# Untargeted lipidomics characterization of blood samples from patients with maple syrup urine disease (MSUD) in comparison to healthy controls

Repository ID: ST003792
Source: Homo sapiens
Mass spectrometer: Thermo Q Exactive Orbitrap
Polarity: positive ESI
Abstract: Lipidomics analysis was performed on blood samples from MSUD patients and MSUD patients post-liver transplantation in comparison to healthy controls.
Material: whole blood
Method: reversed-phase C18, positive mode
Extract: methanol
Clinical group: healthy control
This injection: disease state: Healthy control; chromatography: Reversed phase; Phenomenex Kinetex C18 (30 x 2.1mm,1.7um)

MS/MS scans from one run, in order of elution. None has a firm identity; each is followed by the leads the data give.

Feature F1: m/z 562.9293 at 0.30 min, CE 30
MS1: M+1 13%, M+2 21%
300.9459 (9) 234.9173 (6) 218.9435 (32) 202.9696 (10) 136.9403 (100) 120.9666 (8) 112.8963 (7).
Reads as inorganic or metal-containing ion. (p = 0.80)

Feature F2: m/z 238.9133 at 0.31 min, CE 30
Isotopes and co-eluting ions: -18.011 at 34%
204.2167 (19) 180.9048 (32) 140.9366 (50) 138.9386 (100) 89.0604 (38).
Reads as inorganic or metal-containing ion. (p = 0.65)

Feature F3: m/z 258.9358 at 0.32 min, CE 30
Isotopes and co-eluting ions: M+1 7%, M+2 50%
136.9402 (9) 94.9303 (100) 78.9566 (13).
Probably not a sample metabolite as such: salt cluster ion, C4H7O5Na2K2+. (p = 0.97)

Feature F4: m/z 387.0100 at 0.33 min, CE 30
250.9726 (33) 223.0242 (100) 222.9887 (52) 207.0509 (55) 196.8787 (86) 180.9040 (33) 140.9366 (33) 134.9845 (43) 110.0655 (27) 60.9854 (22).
Reads as inorganic or metal-containing ion. (p = 0.80) The spectrum may be mixed.

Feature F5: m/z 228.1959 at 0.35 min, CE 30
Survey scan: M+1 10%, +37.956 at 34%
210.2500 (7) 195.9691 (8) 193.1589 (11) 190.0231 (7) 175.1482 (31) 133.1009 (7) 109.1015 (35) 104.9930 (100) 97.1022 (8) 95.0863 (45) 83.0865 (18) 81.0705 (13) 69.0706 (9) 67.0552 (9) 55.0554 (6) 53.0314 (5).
Composition C13H26NO2+; not identified further. (p = 1.00).
Peaks: 193.1589 C13H21O+ | 175.1482 C13H19+ | 133.1009 C10H13+ | 109.1015 C8H13+ | 97.1022 C7H13+ | 95.0863 C7H11+ | 83.0865 C6H11+ | 81.0705 C6H9+ | 69.0706 C5H9+ | 67.0552 C5H7+ | 55.0554 C4H7+

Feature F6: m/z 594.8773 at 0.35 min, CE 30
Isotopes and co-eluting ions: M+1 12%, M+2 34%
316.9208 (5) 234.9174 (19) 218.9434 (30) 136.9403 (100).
Reads as inorganic or metal-containing ion. (p = 0.80)

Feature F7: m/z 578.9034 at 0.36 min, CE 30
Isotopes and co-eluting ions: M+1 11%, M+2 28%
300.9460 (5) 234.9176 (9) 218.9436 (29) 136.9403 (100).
Reads as inorganic or metal-containing ion. (p = 0.80)

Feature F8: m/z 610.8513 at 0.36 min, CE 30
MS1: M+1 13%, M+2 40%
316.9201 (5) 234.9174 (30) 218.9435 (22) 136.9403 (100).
Reads as inorganic or metal-containing ion. (p = 0.80)
